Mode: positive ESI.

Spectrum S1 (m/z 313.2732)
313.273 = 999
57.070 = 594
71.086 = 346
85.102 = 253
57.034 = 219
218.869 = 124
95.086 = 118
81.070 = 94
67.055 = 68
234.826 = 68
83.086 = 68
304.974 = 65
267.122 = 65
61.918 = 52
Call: Fragments: 71.086 C5H11+, 57.070 C4H9+. Likely the lipid MG 16:0 (C19H38O4, [M+H-H2O]+). Estimated probability 0.79. It comes off at 8.8 min.

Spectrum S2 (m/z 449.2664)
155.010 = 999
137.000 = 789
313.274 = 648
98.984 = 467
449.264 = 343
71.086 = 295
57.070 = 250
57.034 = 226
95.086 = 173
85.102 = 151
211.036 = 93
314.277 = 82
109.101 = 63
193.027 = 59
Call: Fragments with one fitting formula: 109.101 C8H13+, 95.086 C7H11+, 85.102 C6H13+, 71.086 C5H11+, 57.070 C4H9+, 57.034 C3H5O+. Ranked ion formulas (unconfirmed): C22H42O7P+ 0.37. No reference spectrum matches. It comes off at 7.6 min.

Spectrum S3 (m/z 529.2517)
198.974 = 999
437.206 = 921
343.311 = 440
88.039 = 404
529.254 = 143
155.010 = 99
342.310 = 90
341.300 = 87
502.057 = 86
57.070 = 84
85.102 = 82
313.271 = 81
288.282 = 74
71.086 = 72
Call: Fragments with one fitting formula: 88.039 C3H6NO2+, 85.102 C6H13+, 71.086 C5H11+, 57.070 C4H9+. Formula: undetermined. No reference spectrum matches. It comes off at 6.9 min.

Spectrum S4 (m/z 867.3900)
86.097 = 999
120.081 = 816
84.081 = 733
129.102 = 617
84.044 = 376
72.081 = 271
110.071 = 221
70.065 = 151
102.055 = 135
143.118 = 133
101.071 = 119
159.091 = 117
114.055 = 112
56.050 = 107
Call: Fragments with one fitting formula: 129.102 C6H13N2O+, 120.081 C8H10N+, 110.071 C5H8N3+, 86.097 C5H12N+, 84.081 C5H10N+, 84.044 C4H6NO+, 72.081 C4H10N+, 70.065 C4H8N+. Commonly read as 120.081 (phenylalanine immonium), 110.071 (histidine immonium), 86.097 (leucine or isoleucine immonium), though other structures fit. Formula: undetermined. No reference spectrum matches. It comes off at 4.2 min.

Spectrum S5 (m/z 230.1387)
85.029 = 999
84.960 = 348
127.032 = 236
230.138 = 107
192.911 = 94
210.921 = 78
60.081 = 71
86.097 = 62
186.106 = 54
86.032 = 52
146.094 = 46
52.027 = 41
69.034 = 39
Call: Assigned ions: 86.097 C5H12N+, 85.029 C4H5O2+, 60.081 C3H10N+. Best ion formula, uncertain: C11H20NO4+. Estimated probability 0.53. It comes off at 0.5 min.

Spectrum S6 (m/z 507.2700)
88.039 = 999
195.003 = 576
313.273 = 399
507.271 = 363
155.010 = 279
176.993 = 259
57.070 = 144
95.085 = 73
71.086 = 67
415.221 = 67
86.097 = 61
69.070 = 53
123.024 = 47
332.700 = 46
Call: Fragment formulas: 313.273 C19H37O3+, 195.003 C3H9NaO6P+, 176.993 C3H7NaO5P+, 57.070 C4H9+. Best ion formula, uncertain: C22H45NaO9P+. Estimated probability 0.62. It comes off at 7.8 min.

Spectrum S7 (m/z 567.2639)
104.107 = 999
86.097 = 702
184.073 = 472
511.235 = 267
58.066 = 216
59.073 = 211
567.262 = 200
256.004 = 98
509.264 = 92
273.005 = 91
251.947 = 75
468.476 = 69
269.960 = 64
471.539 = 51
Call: Fragments with one fitting formula: 104.107 C5H14NO+, 86.097 C5H12N+, 58.066 C3H8N+. Commonly read as 104.107 (choline), though other structures fit. Formula: undetermined. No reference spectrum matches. It comes off at 6.2 min.

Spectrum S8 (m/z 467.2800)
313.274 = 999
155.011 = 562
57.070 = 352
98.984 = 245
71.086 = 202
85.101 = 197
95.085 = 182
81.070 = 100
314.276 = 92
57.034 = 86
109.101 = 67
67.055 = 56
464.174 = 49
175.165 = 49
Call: Best ion formula, uncertain: C29H39O5+. This ion alone may not settle the call. It comes off at 7.6 min.

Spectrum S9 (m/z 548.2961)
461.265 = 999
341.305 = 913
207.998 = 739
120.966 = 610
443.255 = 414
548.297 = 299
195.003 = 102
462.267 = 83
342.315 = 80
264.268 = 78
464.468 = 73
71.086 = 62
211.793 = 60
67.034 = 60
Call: Assigned ions: 341.305 C21H41O3+, 207.998 C3H8NNaO6P+, 195.003 C3H9NaO6P+. A weak lead: LPS 18:0, C24H48NO9P, [M+Na]+. Estimated probability 0.59. It comes off at 7.6 min.

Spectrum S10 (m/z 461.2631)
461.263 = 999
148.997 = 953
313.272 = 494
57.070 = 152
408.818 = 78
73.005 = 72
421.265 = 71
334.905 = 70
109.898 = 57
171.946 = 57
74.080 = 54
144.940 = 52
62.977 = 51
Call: Ion C21H43NaO7P+, likely [M+Na]+ of C21H43O7P; structure open. Likely class: Glycerophospholipids. A better scan would help confirm this. Estimated probability 0.89. It comes off at 7.9 min.
Ranked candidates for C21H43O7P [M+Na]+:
CCCCCCCCCCCCCCCC(=O)OCC(O)COP(=O)(OC)OC (44%)
CCCCCCCCCCCCCCCC(=O)OCC(O)COP(=O)(O)OCC (18%)
not listed (38%)

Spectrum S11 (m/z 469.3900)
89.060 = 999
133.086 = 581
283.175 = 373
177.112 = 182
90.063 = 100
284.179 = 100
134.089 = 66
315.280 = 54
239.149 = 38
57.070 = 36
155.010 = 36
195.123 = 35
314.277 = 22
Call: Fragments with one fitting formula: 133.086 C6H13O3+, 89.060 C4H9O2+. Commonly read as 133.086 (polyethylene glycol unit), 89.060 (polyethylene glycol unit), though other structures fit. Formula: undetermined. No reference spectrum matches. It comes off at 7.0 min.

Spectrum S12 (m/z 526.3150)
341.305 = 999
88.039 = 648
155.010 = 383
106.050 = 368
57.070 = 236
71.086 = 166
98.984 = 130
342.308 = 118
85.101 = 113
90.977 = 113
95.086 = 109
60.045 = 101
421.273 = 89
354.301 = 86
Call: Peaks explained: 341.305 C21H41O3+, 155.010 C3H8O5P+, 106.050 C3H8NO3+, 88.039 C3H6NO2+, 71.086 C5H11+, 57.070 C4H9+. A weak lead: LPS 18:0, C24H48NO9P, [M+H]+. Estimated probability 0.69. It comes off at 11.8 min.

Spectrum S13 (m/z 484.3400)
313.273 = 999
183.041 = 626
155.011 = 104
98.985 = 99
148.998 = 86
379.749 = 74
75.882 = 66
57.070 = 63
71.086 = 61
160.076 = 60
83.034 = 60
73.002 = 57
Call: Fragments with one fitting formula: 57.070 C4H9+. Ranked ion formulas (unconfirmed): C23H51NO7P+ 0.48. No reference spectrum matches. It comes off at 7.9 min.

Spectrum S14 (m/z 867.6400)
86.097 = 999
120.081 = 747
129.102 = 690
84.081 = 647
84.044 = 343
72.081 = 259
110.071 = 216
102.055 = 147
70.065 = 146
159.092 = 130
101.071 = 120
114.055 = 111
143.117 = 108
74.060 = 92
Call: Fragments with one fitting formula: 129.102 C6H13N2O+, 120.081 C8H10N+, 110.071 C5H8N3+, 102.055 C4H8NO2+, 86.097 C5H12N+, 84.081 C5H10N+, 84.044 C4H6NO+, 72.081 C4H10N+. Commonly read as 120.081 (phenylalanine immonium), 110.071 (histidine immonium), 86.097 (leucine or isoleucine immonium), though other structures fit. Formula: undetermined. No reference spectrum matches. It comes off at 4.2 min.

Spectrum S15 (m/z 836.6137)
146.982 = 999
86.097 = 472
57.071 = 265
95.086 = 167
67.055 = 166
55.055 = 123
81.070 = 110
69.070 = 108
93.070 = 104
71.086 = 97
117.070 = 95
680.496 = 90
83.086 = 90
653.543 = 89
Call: Fragments with one fitting formula: 117.070 C9H9+, 95.086 C7H11+, 93.070 C7H9+, 86.097 C5H12N+, 81.070 C6H9+, 71.086 C5H11+, 69.070 C5H9+, 67.055 C5H7+. Commonly read as 86.097 (leucine or isoleucine immonium), though other structures fit. Formula: undetermined. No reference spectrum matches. It comes off at 9.2 min.

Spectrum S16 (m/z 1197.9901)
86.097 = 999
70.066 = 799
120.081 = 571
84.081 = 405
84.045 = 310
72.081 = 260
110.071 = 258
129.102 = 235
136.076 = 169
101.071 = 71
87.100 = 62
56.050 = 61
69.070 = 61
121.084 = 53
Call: Fragments with one fitting formula: 136.076 C8H10NO+, 120.081 C8H10N+, 110.071 C5H8N3+, 86.097 C5H12N+, 84.081 C5H10N+, 84.045 C4H6NO+, 72.081 C4H10N+, 70.066 C4H8N+. Commonly read as 136.076 (tyrosine immonium), 120.081 (phenylalanine immonium), 110.071 (histidine immonium), though other structures fit. Formula: undetermined. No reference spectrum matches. It comes off at 4.8 min.

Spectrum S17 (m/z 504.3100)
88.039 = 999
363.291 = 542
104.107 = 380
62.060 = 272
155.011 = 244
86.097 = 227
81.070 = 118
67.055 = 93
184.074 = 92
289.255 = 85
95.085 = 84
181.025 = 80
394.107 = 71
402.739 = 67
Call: Mass differences fit C2H8NO4P to 363.291. Best ion formula, uncertain: C25H47NO7P+. A better scan would help confirm this. Estimated probability 0.74. It comes off at 6.2 min.

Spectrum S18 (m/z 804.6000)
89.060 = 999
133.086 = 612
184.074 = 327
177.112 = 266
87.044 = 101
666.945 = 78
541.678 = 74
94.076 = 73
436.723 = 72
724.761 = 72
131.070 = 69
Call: Fragments with one fitting formula: 133.086 C6H13O3+, 89.060 C4H9O2+, 87.044 C4H7O2+. Commonly read as 133.086 (polyethylene glycol unit), 89.060 (polyethylene glycol unit), though other structures fit. Formula: undetermined. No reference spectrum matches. It comes off at 7.6 min.

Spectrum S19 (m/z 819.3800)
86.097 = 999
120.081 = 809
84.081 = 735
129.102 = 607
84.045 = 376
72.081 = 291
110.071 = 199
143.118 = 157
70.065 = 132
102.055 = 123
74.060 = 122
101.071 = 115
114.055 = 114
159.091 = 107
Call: Fragments with one fitting formula: 143.118 C7H15N2O+, 129.102 C6H13N2O+, 120.081 C8H10N+, 110.071 C5H8N3+, 86.097 C5H12N+, 84.081 C5H10N+, 84.045 C4H6NO+, 72.081 C4H10N+. Commonly read as 120.081 (phenylalanine immonium), 110.071 (histidine immonium), 86.097 (leucine or isoleucine immonium), though other structures fit. Formula: undetermined. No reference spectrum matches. It comes off at 4.1 min.

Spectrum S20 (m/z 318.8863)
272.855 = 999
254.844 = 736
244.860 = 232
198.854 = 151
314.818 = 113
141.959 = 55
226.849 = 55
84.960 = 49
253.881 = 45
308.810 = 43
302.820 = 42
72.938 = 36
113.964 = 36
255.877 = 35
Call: Likely inorganic or metal-containing ion. Estimated probability 0.80. It comes off at 12.0 min.

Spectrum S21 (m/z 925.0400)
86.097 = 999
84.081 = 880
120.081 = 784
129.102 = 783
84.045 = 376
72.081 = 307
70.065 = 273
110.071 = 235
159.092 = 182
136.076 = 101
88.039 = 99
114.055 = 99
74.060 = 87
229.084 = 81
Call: Fragments with one fitting formula: 129.102 C6H13N2O+, 120.081 C8H10N+, 110.071 C5H8N3+, 86.097 C5H12N+, 84.081 C5H10N+, 84.045 C4H6NO+, 72.081 C4H10N+, 70.065 C4H8N+. Commonly read as 120.081 (phenylalanine immonium), 110.071 (histidine immonium), 86.097 (leucine or isoleucine immonium), though other structures fit. Formula: undetermined. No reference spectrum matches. It comes off at 4.1 min.

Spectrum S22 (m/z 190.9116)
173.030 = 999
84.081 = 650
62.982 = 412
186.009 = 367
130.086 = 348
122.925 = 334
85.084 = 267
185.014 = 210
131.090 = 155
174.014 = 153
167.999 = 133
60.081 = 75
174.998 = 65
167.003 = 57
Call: Formula: undetermined. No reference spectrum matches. It comes off at 0.2 min.

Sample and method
Organism or sample type: Mus musculus
MS platform: Q Exactive
Study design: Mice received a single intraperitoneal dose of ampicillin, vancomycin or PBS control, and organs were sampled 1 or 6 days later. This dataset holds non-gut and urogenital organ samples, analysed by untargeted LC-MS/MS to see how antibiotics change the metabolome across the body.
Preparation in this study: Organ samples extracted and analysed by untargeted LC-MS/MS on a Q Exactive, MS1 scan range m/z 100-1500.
Material: lung
Sex: female
Title: ABX 3D Mouse Plates 22-28
Repository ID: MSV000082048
